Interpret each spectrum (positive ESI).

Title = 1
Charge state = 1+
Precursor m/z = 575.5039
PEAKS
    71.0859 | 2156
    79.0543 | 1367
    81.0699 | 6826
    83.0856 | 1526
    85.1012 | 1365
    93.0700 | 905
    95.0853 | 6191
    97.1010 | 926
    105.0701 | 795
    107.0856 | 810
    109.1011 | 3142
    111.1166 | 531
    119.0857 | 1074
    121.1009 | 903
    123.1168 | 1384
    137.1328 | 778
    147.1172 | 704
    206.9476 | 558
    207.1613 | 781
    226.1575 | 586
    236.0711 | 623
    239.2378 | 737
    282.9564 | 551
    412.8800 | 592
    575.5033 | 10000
Ion formula probably C37H67O4+. The call may need more than this one scan. Estimated probability 0.70. It comes off at 746 s.
Peaks: 575.5033 precursor; 147.1172 C11H15+; 137.1328 C10H17+; 119.0857 C9H11+; 111.1166 C8H15+; 109.1011 C8H13+; 107.0856 C8H11+; 105.0701 C8H9+; 97.1010 C7H13+; 95.0853 C7H11+; 93.0700 C7H9+; 85.1012 C6H13+; 83.0856 C6H11+; 81.0699 C6H9+; 79.0543 C6H7+; 71.0859 C5H11+

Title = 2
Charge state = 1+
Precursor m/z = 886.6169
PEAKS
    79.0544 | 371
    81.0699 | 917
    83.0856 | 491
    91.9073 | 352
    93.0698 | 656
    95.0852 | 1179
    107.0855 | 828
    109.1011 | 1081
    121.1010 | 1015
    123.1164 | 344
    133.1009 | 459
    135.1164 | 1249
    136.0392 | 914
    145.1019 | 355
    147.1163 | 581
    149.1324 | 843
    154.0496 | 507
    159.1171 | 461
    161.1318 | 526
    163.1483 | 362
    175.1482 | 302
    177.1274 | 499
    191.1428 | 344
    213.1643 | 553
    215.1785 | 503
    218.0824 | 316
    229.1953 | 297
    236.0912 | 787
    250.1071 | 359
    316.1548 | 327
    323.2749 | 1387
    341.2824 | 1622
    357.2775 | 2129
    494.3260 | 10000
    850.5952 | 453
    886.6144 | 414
By mass alone: 161.1318 C12H17+, 154.0496 C7H8NO3+, 149.1324 C11H17+, 147.1163 C11H15+, 109.1011 C8H13+, 107.0855 C8H11+, 95.0852 C7H11+, 93.0698 C7H9+, 81.0699 C6H9+. It comes off at 745 s.

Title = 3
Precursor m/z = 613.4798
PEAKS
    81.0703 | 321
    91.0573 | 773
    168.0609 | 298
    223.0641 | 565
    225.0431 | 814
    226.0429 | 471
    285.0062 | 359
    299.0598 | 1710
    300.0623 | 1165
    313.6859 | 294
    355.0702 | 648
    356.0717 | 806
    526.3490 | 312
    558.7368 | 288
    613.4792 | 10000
Reads as siloxane background ion. Estimated probability 0.95. It comes off at 767 s.

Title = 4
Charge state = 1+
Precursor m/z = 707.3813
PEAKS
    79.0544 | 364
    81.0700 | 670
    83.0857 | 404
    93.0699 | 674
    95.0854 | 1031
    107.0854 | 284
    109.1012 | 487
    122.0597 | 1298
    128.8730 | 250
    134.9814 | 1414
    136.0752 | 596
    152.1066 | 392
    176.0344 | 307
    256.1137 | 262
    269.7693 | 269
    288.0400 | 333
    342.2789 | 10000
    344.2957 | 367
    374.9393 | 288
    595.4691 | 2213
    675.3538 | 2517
Neutral losses: CH4O to 675.3538. By mass alone: 136.0752 C8H10NO+, 122.0597 C7H8NO+, 95.0854 C7H11+, 93.0699 C7H9+, 81.0700 C6H9+. It comes off at 770 s.

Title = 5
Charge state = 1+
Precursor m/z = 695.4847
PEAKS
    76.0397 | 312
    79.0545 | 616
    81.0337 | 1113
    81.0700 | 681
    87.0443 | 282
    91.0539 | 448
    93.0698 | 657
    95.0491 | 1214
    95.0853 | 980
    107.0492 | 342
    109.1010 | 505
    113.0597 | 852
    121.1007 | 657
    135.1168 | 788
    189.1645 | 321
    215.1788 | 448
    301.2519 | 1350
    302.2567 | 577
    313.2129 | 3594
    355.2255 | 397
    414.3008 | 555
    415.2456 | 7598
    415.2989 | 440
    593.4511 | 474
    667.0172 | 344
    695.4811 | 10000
By mass alone: 113.0597 C6H9O2+, 109.1010 C8H13+, 95.0853 C7H11+, 95.0491 C6H7O+, 93.0698 C7H9+, 91.0539 C7H7+, 81.0700 C6H9+, 81.0337 C5H5O+, 79.0545 C6H7+. It comes off at 777 s.

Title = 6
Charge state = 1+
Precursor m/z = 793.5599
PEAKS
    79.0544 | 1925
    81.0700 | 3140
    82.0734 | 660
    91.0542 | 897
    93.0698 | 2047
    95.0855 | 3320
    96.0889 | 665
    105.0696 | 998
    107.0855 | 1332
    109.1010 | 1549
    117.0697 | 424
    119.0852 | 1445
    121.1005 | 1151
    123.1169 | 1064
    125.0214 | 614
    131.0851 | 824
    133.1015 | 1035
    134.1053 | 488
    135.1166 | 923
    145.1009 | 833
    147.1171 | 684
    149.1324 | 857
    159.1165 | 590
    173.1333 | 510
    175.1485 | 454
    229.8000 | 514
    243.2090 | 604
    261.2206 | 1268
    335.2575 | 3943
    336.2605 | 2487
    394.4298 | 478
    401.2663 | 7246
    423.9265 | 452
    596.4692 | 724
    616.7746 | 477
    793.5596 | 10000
By mass alone: 159.1165 C12H15+, 149.1324 C11H17+, 147.1171 C11H15+, 145.1009 C11H13+, 131.0851 C10H11+, 119.0852 C9H11+, 117.0697 C9H9+, 109.1010 C8H13+, 107.0855 C8H11+, 105.0696 C8H9+, 95.0855 C7H11+, 93.0698 C7H9+, 91.0542 C7H7+, 81.0700 C6H9+, 79.0544 C6H7+. It comes off at 752 s.

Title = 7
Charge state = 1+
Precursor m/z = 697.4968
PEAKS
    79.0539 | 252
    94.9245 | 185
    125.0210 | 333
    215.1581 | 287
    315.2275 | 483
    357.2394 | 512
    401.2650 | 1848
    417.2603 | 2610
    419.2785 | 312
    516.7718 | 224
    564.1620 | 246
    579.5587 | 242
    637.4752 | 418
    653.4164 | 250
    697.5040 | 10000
Neutral losses: C2H4O2 to 637.4752. By mass alone: 79.0539 C6H7+. It comes off at 756 s.

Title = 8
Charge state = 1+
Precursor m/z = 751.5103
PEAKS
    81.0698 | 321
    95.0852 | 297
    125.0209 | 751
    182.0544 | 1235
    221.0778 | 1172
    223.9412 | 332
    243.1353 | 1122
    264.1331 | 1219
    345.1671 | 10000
Candidate ion formulas, none certain: C44H72NaO8+ 0.18. It comes off at 757 s.

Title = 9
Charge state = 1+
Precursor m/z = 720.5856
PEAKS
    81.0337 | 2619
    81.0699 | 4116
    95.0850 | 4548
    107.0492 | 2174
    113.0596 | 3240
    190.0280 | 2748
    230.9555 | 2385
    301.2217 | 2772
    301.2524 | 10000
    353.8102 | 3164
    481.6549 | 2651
By mass alone: 113.0596 C6H9O2+, 107.0492 C7H7O+, 95.0850 C7H11+, 81.0699 C6H9+, 81.0337 C5H5O+. It comes off at 753 s.

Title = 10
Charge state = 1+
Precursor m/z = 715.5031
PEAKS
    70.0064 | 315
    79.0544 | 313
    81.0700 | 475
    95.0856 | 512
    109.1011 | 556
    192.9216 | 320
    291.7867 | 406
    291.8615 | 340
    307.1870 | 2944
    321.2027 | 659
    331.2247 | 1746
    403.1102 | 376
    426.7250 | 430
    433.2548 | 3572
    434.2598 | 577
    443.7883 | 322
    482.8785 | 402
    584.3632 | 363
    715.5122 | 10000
By mass alone: 109.1011 C8H13+, 95.0856 C7H11+, 81.0700 C6H9+, 79.0544 C6H7+. It comes off at 761 s.

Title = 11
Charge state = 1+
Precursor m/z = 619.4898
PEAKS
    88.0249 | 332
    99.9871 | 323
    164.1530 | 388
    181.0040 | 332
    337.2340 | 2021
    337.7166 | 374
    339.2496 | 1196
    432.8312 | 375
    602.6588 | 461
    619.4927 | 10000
Ion formula probably C36H68NaO6+. Estimated probability 0.74. It comes off at 737 s.
Peaks: 619.4927 precursor; 339.2496 C18H36NaO4+; 337.2340 C18H34NaO4+

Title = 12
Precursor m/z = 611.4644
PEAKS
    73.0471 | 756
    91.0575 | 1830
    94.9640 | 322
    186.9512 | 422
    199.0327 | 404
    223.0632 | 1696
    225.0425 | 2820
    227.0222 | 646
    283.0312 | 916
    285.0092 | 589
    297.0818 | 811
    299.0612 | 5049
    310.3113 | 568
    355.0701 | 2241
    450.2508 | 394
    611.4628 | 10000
Reads as siloxane background ion. Estimated probability 0.95. It comes off at 769 s.

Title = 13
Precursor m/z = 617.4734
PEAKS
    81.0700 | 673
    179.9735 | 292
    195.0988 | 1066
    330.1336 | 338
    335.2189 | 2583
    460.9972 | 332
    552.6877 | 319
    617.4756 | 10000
Ion formula probably C36H66NaO6+. A better scan would help confirm this. Estimated probability 0.81. It comes off at 743 s.
Peaks: 617.4756 precursor; 335.2189 C18H32NaO4+; 195.0988 C9H16NaO3+; 81.0700 C6H9+

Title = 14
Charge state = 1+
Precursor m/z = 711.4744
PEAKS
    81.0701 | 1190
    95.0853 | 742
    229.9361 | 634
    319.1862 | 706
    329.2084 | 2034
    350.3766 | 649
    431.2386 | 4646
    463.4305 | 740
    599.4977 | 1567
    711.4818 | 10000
By mass alone: 95.0853 C7H11+, 81.0701 C6H9+. It comes off at 735 s.

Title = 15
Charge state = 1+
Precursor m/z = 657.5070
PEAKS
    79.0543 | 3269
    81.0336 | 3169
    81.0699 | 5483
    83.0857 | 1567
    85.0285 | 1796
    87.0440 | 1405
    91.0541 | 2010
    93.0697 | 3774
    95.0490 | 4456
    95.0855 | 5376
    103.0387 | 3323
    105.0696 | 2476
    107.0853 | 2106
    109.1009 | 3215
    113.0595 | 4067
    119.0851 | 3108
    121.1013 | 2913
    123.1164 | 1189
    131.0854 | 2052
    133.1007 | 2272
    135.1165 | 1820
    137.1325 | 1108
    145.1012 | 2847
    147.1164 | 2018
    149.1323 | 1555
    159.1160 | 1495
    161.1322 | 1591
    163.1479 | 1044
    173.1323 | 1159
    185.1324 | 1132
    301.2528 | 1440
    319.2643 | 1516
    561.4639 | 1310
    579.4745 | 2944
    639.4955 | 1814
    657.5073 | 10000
Neutral losses: H2O to 639.4955. Candidate ion formulas, none certain: C41H69O6+ 0.78. The first would be C41H68O6 as [M+H]+. Under C41H69O6+: fragment formulas: 639.4955 C41H67O5+, 579.4745 C39H63O3+, 301.2528 C21H33O+, 185.1324 C14H17+, 173.1323 C13H17+, 163.1479 C12H19+, 161.1322 C12H17+, 159.1160 C12H15+, 149.1323 C11H17+, 147.1164 C11H15+, 145.1012 C11H13+, 137.1325 C10H17+, 131.0854 C10H11+, 119.0851 C9H11+, 113.0595 C6H9O2+, 109.1009 C8H13+, 107.0853 C8H11+, 105.0696 C8H9+, 103.0387 C4H7O3+, 95.0855 C7H11+, 95.0490 C6H7O+, 93.0697 C7H9+, 91.0541 C7H7+, 87.0440 C4H7O2+, 85.0285 C4H5O2+, 83.0857 C6H11+, 81.0699 C6H9+, 81.0336 C5H5O+, 79.0543 C6H7+. It comes off at 751 s.

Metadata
The study covers: Homo sapiens, Solanum lycopersicum
MS platform: Q Exactive
Sample metadata: method: C18-RTshift chromatography, positive mode, Q Exactive; extract: 70/30 methanol/water, SPE; group: mixture percent fecal 1_fecal 2_tomato_serum: 75_0_0_25; material: mixture of extracts
Dataset: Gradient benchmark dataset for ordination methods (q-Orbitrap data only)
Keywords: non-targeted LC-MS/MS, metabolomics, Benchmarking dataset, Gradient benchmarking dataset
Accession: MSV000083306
